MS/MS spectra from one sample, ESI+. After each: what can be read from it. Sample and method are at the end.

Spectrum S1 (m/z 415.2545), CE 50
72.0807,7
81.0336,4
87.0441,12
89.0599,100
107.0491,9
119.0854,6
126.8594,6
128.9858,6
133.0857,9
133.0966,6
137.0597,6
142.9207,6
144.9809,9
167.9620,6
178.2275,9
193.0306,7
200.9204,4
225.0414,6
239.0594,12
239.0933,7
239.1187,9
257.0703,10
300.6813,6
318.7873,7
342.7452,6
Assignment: Likely Nonaethylene glycol, OCCOCCOCCOCCOCCOCCOCCOCCOCCO (C18H38O10, [M+H]+).
Possible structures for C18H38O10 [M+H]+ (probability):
Nonaethylene glycol, OCCOCCOCCOCCOCCOCCOCCOCCOCCO: 0.83
something else: 0.17
Annotated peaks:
87.0441 = C4H7O2+
89.0599 = C4H9O2+ from *CCOCCO
107.0491 = C7H7O+
119.0854 = C9H11+
133.0857 = C6H13O3+ from *CCOCCOCCO
137.0597 = C8H9O2+

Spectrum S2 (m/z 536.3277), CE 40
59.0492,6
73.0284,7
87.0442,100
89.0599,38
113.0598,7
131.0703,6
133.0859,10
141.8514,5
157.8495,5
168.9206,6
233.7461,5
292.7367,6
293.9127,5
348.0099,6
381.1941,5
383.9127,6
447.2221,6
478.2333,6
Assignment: Likely formula C22H46O13 ([M+NH4]+, ion C22H50NO13+).
Annotated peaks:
59.0492 = C3H7O+
73.0284 = C3H5O2+
87.0442 = C4H7O2+
89.0599 = C4H9O2+
113.0598 = C6H9O2+
131.0703 = C6H11O3+
133.0859 = C6H13O3+

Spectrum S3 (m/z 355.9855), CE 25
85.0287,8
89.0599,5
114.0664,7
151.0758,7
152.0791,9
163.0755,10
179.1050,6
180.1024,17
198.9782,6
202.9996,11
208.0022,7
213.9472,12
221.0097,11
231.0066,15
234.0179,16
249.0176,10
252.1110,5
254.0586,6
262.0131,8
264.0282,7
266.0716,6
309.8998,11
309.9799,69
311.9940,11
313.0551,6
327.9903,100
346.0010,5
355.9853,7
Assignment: Candidate ion formulas, none certain: C8H10N3O9S2+ (61% of fragment height). Top candidate: [M+H]+ of C8H9N3O9S2. If C8H10N3O9S2+: assigned ions: 327.9903 C7H10N3O8S2+, 309.9799 C7H8N3O7S2+, 264.0282 C7H10N3O6S+, 262.0131 C7H8N3O6S+, 249.0176 C7H9N2O6S+, 234.0179 C6H8N3O5S+, 231.0066 C7H7N2O5S+, 213.9472 C3H4NO6S2+, 208.0022 C4H6N3O5S+, 114.0664 C4H8N3O+, 85.0287 C4H5O2+. Precursor loses CO to 327.9903, CH2O2 to 309.9799.

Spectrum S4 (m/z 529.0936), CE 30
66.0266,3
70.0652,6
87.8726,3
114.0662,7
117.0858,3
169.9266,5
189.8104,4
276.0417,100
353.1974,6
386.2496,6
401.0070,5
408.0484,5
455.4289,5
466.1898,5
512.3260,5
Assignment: Fragments with one fitting formula: 114.0662 C4H8N3O+, 70.0652 C4H8N+.

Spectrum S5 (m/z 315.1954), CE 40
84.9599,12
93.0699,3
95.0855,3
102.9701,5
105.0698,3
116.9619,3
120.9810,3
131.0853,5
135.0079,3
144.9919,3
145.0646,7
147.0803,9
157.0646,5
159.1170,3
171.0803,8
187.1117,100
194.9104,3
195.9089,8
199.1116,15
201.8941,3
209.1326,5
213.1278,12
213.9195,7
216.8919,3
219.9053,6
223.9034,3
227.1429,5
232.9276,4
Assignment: [M+H]+ of C20H26O3; probably CC(C)c1ccc2c(c1)C(=O)CC1C(C)(C(=O)O)CCCC21C or a near isomer. Likely class: Prenol lipids.
Possible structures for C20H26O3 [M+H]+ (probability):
CC(C)c1ccc2c(c1)C(=O)CC1C(C)(C(=O)O)CCCC21C: 0.20
CC(C)c1ccc2c(c1)C(=O)CC1C(C)(C)CCCC21C(=O)O: 0.13
CC(C)c1ccc2c(c1)C(=O)CC1(C)C(C(=O)O)CCCC21C: 0.12
CC(C)c1ccc2c(c1)CC(=O)C1C(C)(C(=O)O)CCCC21C: 0.10
CC(C)c1ccc2c(c1)C(=O)CC1C(C)(OC=O)CCCC21C: 0.09
something else: 0.36
Annotated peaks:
131.0853 = C10H11+ (loss of C10H16O3)
145.0646 = C10H9O+ (loss of C10H18O2)
147.0803 = C10H11O+ (loss of C10H16O2)
157.0646 = C11H9O+ (loss of C9H18O2)
171.0803 = C12H11O+ (loss of C8H16O2)
187.1117 = C13H15O+ (loss of C7H12O2)
199.1116 = C14H15O+ (loss of C6H12O2)
209.1326 = C16H17+ (loss of C4H10O3)
213.1278 = C15H17O+ (loss of C5H10O2)
227.1429 = C16H19O+ (loss of C4H8O2)

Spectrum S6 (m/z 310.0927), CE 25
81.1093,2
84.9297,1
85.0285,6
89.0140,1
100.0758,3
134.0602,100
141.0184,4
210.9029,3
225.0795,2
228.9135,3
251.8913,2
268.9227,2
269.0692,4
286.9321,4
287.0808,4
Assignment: Likely formula C14H15NO7 ([M+H]+, ion C14H16NO7+). A better scan would help confirm this.
Possible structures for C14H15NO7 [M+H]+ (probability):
O=C(Oc1c[nH]c2ccccc12)C1OC(O)(CO)C(O)C1O: 0.25
Indoxyl-beta-glucuronide, O=C(O)C1OC(Oc2c[nH]c3ccccc23)C(O)C(O)C1O: 0.13
something else: 0.62
Annotated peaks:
85.0285 = C4H5O2+
134.0602 = C8H8NO+ (loss of C6H8O6)
141.0184 = C6H5O4+ (loss of C8H11NO3)

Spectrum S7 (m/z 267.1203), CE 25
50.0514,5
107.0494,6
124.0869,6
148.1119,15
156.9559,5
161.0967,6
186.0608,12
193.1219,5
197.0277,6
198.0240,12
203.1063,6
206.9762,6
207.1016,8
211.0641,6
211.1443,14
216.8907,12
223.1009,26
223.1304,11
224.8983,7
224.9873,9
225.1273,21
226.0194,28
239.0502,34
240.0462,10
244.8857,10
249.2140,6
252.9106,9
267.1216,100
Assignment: Precursor loses CO2 to 223.1304. Fragments with one fitting formula: 148.1119 C10H14N+, 124.0869 C6H10N3+.

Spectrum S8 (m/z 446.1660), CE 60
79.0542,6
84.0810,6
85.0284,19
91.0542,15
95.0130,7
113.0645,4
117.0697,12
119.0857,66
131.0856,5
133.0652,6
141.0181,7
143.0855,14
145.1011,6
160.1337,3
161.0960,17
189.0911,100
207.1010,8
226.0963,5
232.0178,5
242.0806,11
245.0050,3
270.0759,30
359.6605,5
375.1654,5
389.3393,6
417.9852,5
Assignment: Tentative composition C19H28NO11+.
Annotated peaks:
79.0542 = C6H7+
85.0284 = C4H5O2+
91.0542 = C7H7+
95.0130 = C5H3O2+
117.0697 = C9H9+
119.0857 = C9H11+
131.0856 = C10H11+
133.0652 = C9H9O+
141.0181 = C6H5O4+
143.0855 = C11H11+
145.1011 = C11H13+
161.0960 = C11H13O+
189.0911 = C12H13O2+
207.1010 = C12H15O3+
242.0806 = C14H12NO3+
375.1654 = C17H27O9+ (loss of C2HNO2)

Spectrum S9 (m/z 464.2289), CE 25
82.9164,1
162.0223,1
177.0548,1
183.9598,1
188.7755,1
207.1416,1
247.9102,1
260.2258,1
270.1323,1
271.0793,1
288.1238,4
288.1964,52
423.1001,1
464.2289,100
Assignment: Tentative composition C24H34NO8+.
Annotated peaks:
288.1238 = C16H18NO4+ (loss of C8H16O4)
288.1964 = C18H26NO2+ (loss of C6H8O6)
464.2289 = C24H34NO8+ precursor

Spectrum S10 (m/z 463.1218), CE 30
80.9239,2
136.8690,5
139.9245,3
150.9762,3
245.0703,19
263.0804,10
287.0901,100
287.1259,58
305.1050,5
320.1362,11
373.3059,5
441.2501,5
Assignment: Tentative composition C20H24NaO11+.
Annotated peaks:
287.0901 = C14H16NaO5+ (loss of C6H8O6)
287.1259 = C15H20NaO4+ (loss of C5H4O7)

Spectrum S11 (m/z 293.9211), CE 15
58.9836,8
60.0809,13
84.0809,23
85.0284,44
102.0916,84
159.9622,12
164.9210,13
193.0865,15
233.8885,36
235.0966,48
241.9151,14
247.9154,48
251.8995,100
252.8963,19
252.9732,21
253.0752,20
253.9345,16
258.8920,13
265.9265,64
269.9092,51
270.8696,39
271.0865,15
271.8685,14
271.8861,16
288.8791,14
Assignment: Reads as inorganic or metal-containing ion.

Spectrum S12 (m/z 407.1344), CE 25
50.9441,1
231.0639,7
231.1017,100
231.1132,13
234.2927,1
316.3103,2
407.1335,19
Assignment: Tentative composition C20H23O9+.
Possible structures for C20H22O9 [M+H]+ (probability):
O=C(O)C1OC(Oc2ccc3c4c(c(=O)oc3c2)CCCCC4)C(O)C(O)C1O: 0.37
C=C1Oc2cc(OC3OC(C(=O)O)C(O)C(O)C3O)c(O)cc2C2=C1CCCC2: 0.04
something else: 0.59
Annotated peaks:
231.1017 = C14H15O3+ (loss of C6H8O6)
407.1335 = C20H23O9+ precursor

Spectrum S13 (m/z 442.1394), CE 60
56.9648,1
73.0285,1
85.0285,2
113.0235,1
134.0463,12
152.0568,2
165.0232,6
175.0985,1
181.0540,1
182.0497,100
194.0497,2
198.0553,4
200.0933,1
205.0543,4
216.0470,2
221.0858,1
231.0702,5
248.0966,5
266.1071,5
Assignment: Tentative composition C17H24N5O7S+.
Possible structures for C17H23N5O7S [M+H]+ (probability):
CSc1nc(NCC=C(C)CO)c2c(ncn2C2OC(C(=O)O)C(O)C(O)C2O)n1 (in silico): 0.11
something else: 0.89
Annotated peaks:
134.0463 = C5H4N5+
165.0232 = C6H5N4S+
182.0497 = C6H8N5S+
231.0702 = C11H11N4S+
248.0966 = C11H14N5S+ (loss of C6H10O7)
266.1071 = C11H16N5OS+ (loss of C6H8O6)

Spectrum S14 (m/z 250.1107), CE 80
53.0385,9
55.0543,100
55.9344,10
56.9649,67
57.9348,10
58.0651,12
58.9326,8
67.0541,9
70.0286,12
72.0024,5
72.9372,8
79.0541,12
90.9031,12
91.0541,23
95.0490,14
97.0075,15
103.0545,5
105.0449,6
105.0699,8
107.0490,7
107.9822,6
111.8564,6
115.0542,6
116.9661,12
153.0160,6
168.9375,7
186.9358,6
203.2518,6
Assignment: Fragments with one fitting formula: 115.0542 C9H7+, 105.0699 C8H9+, 105.0449 C6H5N2+, 103.0545 C8H7+, 91.0541 C7H7+, 79.0541 C6H7+, 70.0286 C3H4NO+, 67.0541 C5H7+, 58.0651 C3H8N+, 55.0543 C4H7+, 53.0385 C4H5+. Possible markers: 91.0541 (benzyl or tropylium).

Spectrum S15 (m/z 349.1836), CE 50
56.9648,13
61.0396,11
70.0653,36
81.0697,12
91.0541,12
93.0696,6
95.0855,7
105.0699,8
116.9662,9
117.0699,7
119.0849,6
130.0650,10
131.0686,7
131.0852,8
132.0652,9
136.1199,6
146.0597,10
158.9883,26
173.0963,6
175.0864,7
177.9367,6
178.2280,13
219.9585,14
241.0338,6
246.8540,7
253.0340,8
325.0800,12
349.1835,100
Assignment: Fragments with one fitting formula: 130.0650 C9H8N+, 117.0699 C9H9+, 105.0699 C8H9+, 95.0855 C7H11+, 93.0696 C7H9+, 91.0541 C7H7+, 81.0697 C6H9+, 70.0653 C4H8N+. Possible markers: 130.0650 (indole methylene), 91.0541 (benzyl or tropylium), 70.0653 (proline immonium).

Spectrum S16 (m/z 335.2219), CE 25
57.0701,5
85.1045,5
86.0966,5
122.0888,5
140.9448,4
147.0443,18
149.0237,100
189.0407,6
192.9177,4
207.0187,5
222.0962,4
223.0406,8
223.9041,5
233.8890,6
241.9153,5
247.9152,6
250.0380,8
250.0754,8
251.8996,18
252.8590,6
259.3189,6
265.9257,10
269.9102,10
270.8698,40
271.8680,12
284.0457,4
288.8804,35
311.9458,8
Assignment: Likely formula C20H30O4 ([M+H]+, ion C20H31O4+). Likely class: Benzene and substituted derivatives.
Annotated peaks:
57.0701 = C4H9+
147.0443 = C9H7O2+ (loss of C11H24O2)
149.0237 = C8H5O3+ (loss of C12H26O)

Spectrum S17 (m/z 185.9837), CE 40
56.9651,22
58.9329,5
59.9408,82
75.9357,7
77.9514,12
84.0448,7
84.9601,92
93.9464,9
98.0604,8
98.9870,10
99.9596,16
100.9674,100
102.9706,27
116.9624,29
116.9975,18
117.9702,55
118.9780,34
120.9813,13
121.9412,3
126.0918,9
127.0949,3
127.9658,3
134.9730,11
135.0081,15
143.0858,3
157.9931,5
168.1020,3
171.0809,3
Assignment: Reads as inorganic or metal-containing ion.

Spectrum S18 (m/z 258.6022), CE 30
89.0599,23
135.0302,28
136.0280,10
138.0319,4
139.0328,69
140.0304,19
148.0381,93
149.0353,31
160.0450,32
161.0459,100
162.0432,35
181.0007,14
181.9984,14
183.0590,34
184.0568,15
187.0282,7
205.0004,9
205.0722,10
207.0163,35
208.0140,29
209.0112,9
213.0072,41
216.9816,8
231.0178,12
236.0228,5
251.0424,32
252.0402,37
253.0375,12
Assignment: Not annotated.

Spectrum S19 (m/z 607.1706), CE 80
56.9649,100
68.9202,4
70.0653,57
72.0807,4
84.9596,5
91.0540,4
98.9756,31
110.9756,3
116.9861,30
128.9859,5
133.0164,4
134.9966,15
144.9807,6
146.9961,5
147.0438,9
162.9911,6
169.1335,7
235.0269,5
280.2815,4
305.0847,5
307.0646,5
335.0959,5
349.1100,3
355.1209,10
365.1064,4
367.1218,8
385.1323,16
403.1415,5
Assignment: Fragments with one fitting formula: 169.1335 C9H17N2O+, 70.0653 C4H8N+. Possible markers: 70.0653 (proline immonium).

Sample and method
Species named by the depositors: Homo sapiens
Dataset: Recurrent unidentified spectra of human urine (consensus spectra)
